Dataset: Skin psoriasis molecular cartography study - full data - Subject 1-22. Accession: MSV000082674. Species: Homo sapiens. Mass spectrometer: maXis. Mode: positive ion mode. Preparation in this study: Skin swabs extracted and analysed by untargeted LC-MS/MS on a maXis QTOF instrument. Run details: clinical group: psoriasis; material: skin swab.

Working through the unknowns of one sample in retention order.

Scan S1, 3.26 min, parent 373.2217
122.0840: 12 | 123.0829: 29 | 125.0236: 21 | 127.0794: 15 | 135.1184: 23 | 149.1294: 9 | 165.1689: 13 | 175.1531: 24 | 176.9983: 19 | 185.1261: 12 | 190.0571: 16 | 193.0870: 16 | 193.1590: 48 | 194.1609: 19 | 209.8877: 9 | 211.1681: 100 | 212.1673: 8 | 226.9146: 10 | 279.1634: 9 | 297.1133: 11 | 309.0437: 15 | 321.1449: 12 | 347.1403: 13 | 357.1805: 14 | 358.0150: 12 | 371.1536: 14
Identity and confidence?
C19H33O7+; most likely C19H32O7 as [M+H]+. No structure assigned. Much of the strong signal is not assigned to this ion.

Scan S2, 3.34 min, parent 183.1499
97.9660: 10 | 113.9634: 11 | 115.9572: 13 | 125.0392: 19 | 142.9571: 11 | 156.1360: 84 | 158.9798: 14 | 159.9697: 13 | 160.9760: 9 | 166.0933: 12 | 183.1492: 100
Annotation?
Composition C10H19N2O+; not identified further. A better scan would help confirm this. Much of the strong signal is not assigned to this ion.

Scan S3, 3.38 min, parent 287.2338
184.1691: 100 C11H22NO+ from *CCCNC(=O)CCCCCCC | 185.1724: 17 | 287.2330: 26 precursor
Best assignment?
[M+H]+ of C15H30N2O3, probably carboxymethyl-dimethyl-[3-(octanoylamino)propyl]azanium, CCCCCCCC(=O)NCCC[N+](C)(C)CC(=O)[O-]. (p = 0.81).
Chance of each structure for C15H30N2O3 [M+H]+: carboxymethyl-dimethyl-[3-(octanoylamino)propyl]azanium, CCCCCCCC(=O)NCCC[N+](C)(C)CC(=O)[O-]: 81%; not listed: 19%

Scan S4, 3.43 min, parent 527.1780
95.0116: 3 | 153.0497: 3 | 154.0583: 4 | 155.0702: 5 C8H11O3+ | 161.0585: 3 | 165.0879: 3 | 181.0498: 100 C9H9O4+ | 182.0525: 29 | 185.0799: 31 C9H13O4+ | 199.0627: 18 | 200.0679: 3 | 279.0311: 3 | 283.0788: 7 C13H15O7+ | 325.0852: 8 | 343.0999: 18 C15H19O9+ loss of C9H12O4 | 345.1110: 4 C22H17O4+ loss of C2H14O9 | 451.2603: 3 | 525.2611: 3
Annotation?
Tentatively COc1cc(C(=O)OCC2OC(Oc3cc(OC)c(OC)c(OC)c3)C(O)C(O)C2O)cc(OC)c1O or a related isomer (C24H30O13, [M+H]+). Likely class: Tannins. (p = 0.53).
Chance of each structure for C24H30O13 [M+H]+: COc1cc(C(=O)OCC2OC(Oc3cc(OC)c(OC)c(OC)c3)C(O)C(O)C2O)cc(OC)c1O: 12%; COc1cc(OC)c(OC2OC(COC(=O)c3cc(OC)c(O)c(OC)c3)C(O)C(O)C2O)c(OC)c1 (in silico): 4%; not listed: 84%

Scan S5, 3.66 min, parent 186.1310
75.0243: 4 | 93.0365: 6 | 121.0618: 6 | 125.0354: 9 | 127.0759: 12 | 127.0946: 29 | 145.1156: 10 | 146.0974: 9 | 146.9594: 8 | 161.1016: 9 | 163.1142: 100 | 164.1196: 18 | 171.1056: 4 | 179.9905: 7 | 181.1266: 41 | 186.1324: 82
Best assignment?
Unknown.

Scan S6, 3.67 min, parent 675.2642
111.0407: 6 | 151.0389: 66 C8H7O3+ | 151.0751: 6 C9H11O2+ | 152.0437: 16 | 169.0514: 47 | 181.0521: 56 | 189.0857: 11 | 198.0685: 5 | 199.0577: 6 | 200.0634: 6 | 247.9349: 8 | 254.0890: 8 | 271.0937: 6 | 276.1143: 6 | 287.1298: 6 C17H19O4+ | 295.0751: 8 C21H11O2+ | 296.1424: 11 C19H20O3+• | 299.1259: 7 C18H19O4+ | 313.0897: 100 C14H17O8+ | 314.0938: 43 | 325.0979: 6 | 327.1572: 13 C20H23O4+ | 331.1666: 6 C23H23O2+ | 343.1538: 5 C20H23O5+ | 344.1009: 10 | 346.1785: 8 | 347.1815: 8 C27H23+ | 357.7122: 8 | 362.1718: 6 | 386.1313: 7 | 399.0565: 5 C16H15O12+ | 417.1320: 7 | 425.0482: 6 | 490.3381: 6 | 553.2058: 5 C30H33O10+ loss of C4H10O4 | 623.3751: 6
Best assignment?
Tentative composition C34H43O14+. Likely class: Lignan glycosides. (p = 0.88).
Chance of each structure for C34H42O14 [M+H]+: COc1cc(CC(CO)C(CO)Cc2ccc(OC3OC(COC(=O)c4ccc(O)c(OC)c4)C(O)C(O)C3O)c(OC)c2)ccc1O: 19%; not listed: 81%

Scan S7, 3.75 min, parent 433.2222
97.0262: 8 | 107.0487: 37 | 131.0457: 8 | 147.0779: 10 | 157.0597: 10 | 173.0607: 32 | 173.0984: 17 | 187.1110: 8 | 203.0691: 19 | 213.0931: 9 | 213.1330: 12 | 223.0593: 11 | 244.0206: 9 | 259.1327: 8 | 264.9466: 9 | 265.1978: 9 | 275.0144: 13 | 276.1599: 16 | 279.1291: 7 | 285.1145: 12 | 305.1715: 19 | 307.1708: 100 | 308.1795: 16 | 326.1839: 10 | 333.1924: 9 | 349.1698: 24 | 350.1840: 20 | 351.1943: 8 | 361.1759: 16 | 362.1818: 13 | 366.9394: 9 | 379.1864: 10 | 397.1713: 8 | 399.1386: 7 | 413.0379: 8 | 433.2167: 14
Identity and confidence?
Tentative composition C24H33O7+. A better scan would help confirm this.

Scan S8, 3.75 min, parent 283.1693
107.0491: 92 C7H7O+ loss of C12H16O | 108.0553: 21 | 187.1111: 15 C13H15O+ loss of C6H8O | 189.1240: 15 | 191.1311: 23 | 203.0363: 17 | 211.0745: 10 C14H11O2+ loss of C5H12 | 261.0416: 11 | 283.1710: 100 precursor
What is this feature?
Tentative composition C19H23O2+. A better scan would help confirm this. (p = 0.83).
Chance of each structure for C19H22O2 [M+H]+: 4-[1-(4-hydroxyphenyl)-3-methylcyclohexyl]phenol, CC1CCCC(c2ccc(O)cc2)(c2ccc(O)cc2)C1: 10%; not listed: 90%

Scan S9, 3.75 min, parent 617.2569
109.0538: 7 | 161.0587: 6 C10H9O2+ | 168.0780: 5 C9H12O3+• | 182.9993: 5 | 183.0604: 7 | 219.1372: 4 C14H19O2+ | 225.0750: 5 C11H13O5+ | 231.0265: 6 C10H8NaO5+ | 274.9211: 2 | 297.1130: 5 C18H17O4+ | 311.0906: 5 | 321.1596: 4 | 328.1390: 5 | 330.0204: 6 | 438.6983: 3 | 441.1726: 5 | 445.1688: 5 | 455.1496: 3 C19H28NaO11+ loss of C11H14O | 478.0146: 3 | 540.0300: 4 | 558.0226: 4 | 567.1880: 4 | 613.2906: 6 | 615.3022: 4 | 615.3787: 3 | 617.2589: 100 precursor
Annotation?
Tentative composition C30H42NaO12+. A better scan would help confirm this. (p = 0.75)

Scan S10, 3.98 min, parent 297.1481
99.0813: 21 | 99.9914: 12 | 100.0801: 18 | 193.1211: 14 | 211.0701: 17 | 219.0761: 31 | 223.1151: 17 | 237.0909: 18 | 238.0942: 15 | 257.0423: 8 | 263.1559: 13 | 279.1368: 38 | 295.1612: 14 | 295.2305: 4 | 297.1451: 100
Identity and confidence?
Precursor loses H2O to 279.1368. Low-mass fragments fit 99.0813 C6H11O+.

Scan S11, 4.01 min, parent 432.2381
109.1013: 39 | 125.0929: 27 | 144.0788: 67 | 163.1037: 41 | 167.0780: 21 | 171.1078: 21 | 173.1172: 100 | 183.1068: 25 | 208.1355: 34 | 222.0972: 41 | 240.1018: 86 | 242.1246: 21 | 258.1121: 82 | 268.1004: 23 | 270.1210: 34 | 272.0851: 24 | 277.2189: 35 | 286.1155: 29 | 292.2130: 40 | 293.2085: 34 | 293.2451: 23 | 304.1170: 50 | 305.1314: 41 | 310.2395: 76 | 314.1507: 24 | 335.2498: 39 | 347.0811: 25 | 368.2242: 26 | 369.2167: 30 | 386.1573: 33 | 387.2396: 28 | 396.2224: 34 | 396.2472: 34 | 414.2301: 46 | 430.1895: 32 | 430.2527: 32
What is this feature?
Precursor loses CH2O2 + H2O to 368.2242. Low-mass fragments fit 109.1013 C8H13+.

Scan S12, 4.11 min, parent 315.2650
212.2019: 100 C13H26NO+ loss of C4H9NO2 | 213.2049: 16 | 315.2662: 24 precursor
What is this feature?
Tentative composition C17H35N2O3+. A better scan would help confirm this. (p = 0.82)

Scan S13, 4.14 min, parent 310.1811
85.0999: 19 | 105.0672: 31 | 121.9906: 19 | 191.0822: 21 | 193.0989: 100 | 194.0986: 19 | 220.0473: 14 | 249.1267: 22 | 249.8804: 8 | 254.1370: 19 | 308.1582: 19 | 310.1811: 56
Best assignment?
Tentative composition C20H24NO2+. A better scan would help confirm this. Much of the strong signal is not assigned to this ion.

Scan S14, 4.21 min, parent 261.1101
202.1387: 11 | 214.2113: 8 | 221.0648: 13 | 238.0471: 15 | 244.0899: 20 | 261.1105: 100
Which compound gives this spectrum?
Tentative composition C15H17O4+. A better scan would help confirm this.

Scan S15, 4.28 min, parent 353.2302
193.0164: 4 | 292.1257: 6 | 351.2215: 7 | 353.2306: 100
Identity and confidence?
Tentative composition C20H33O5+. A better scan would help confirm this.

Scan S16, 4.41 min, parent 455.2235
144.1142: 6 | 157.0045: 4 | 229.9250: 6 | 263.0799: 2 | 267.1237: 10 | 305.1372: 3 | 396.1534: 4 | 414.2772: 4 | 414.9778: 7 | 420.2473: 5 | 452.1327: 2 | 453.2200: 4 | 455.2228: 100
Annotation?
Composition C21H36NaO9+; not identified further. Another ion of the same compound would help confirm this.
